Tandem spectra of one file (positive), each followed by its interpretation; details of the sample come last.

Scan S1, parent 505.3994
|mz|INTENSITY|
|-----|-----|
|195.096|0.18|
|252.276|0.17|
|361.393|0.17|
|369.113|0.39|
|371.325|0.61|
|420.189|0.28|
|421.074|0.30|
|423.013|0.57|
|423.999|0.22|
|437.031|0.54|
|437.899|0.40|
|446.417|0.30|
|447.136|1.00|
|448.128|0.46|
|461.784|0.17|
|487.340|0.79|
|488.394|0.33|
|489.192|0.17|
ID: Ion formula probably C30H53N2O4+. A better scan would help confirm this. Much of the strong signal is not assigned to this ion. Elutes at 29.6 min.

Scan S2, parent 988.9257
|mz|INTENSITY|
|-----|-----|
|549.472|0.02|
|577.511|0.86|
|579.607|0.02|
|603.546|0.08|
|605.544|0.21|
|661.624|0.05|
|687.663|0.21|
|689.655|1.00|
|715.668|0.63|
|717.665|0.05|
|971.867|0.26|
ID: Composition C63H122NO6+; not identified further. A better scan would help confirm this. Elutes at 29.6 min.

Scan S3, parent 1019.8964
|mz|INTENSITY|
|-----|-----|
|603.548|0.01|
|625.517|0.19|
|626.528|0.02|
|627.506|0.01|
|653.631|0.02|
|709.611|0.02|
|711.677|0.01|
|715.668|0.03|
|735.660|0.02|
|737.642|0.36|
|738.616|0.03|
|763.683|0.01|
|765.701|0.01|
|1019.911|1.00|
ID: C65H120NaO6+; most likely C65H120O6 as [M+Na]+. No structure assigned. A better scan would help confirm this. Elutes at 29.6 min.

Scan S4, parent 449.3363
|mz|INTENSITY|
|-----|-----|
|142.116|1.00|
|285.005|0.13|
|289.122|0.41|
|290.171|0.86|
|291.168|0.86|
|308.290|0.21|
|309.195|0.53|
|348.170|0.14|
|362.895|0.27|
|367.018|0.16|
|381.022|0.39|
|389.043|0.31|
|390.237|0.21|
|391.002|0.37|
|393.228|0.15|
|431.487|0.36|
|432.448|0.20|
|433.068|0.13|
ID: Ion formula probably C26H45N2O4+. Much of the strong signal is not assigned to this ion. Elutes at 29.7 min.

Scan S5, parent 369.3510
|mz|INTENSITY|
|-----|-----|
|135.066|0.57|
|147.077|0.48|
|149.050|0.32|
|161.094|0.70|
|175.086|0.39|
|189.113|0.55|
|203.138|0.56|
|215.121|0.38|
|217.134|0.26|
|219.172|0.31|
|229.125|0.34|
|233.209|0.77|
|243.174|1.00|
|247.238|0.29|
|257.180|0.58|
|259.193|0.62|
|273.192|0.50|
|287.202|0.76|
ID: Composition C27H45+; not identified further. A better scan would help confirm this. Much of the strong signal is not assigned to this ion. Elutes at 29.9 min.

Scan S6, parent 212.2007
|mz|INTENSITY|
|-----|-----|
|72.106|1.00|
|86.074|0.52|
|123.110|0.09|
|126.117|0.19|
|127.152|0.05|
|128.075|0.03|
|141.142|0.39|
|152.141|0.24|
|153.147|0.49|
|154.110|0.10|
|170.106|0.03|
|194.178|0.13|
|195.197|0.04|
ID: Ion formula probably C13H26NO+. A better scan would help confirm this. Much of the strong signal is not assigned to this ion. Elutes at 30.0 min.

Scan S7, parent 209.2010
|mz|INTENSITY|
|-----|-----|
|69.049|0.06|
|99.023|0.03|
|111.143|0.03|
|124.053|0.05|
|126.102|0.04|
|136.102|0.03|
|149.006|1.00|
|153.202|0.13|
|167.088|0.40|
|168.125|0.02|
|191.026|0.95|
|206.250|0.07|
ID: Composition C13H25N2+; not identified further. A better scan would help confirm this. Much of the strong signal is not assigned to this ion. Elutes at 30.0 min.

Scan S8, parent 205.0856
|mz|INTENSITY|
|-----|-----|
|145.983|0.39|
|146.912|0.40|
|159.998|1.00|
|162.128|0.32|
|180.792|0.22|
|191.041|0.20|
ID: Ion formula probably C12H13O3+. A better scan would help confirm this. Elutes at 30.1 min.

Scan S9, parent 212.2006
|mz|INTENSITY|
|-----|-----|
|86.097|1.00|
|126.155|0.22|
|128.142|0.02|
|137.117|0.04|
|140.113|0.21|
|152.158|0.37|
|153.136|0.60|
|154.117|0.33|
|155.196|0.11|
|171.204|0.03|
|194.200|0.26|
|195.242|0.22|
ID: Ion formula probably C13H26NO+. Much of the strong signal is not assigned to this ion. Elutes at 30.2 min.

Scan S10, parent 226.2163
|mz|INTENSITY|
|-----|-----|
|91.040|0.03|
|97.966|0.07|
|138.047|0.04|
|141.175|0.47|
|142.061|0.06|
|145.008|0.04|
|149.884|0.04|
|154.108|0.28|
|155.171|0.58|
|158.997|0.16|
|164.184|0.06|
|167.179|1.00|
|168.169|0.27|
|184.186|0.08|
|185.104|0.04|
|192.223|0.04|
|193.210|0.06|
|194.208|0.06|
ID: Ion formula probably C14H28NO+. Much of the strong signal is not assigned to this ion. Elutes at 30.5 min.

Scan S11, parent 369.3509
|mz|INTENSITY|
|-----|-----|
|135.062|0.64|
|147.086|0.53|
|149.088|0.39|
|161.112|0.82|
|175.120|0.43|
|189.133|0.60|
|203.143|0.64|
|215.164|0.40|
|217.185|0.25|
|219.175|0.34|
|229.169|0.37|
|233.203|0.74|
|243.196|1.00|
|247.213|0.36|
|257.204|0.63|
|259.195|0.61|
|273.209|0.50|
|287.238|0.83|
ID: Composition C27H45+; not identified further. A better scan would help confirm this. Much of the strong signal is not assigned to this ion. Elutes at 30.5 min.

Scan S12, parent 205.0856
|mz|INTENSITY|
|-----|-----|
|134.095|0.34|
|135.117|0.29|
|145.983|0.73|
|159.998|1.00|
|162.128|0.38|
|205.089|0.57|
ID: Ion formula probably C12H13O3+. A better scan would help confirm this. Elutes at 30.5 min.

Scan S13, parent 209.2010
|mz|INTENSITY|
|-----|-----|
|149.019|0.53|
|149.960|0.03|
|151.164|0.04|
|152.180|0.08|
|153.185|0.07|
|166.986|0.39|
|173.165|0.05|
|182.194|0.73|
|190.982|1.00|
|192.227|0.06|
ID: Composition C13H25N2+; not identified further. A better scan would help confirm this. Much of the strong signal is not assigned to this ion. Elutes at 30.5 min.

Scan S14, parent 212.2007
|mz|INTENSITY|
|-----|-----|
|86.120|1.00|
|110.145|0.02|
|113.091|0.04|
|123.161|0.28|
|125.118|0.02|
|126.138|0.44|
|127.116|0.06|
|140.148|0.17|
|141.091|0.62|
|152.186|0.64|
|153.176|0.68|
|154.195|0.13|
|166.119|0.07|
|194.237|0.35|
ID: Ion formula probably C13H26NO+. A better scan would help confirm this. Much of the strong signal is not assigned to this ion. Elutes at 30.6 min.

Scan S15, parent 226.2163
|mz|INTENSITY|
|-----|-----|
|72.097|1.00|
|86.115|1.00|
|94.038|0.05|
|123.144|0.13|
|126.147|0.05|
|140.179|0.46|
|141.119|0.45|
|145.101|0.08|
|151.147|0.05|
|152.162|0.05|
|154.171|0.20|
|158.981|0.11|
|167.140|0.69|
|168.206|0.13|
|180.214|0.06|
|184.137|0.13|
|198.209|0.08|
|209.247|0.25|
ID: Ion formula probably C14H28NO+. A better scan would help confirm this. Much of the strong signal is not assigned to this ion. Elutes at 30.9 min.

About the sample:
Source: Homo sapiens
Mass spectrometer: LTQ Orbitrap Velos
Time: 24 h post infection
Method: positive ion mode lipidomics, LC-MS/MS
Treatment: mock infection
Material: cultured cells (lipid extract)
Strain: Huh7 cell line
Dataset: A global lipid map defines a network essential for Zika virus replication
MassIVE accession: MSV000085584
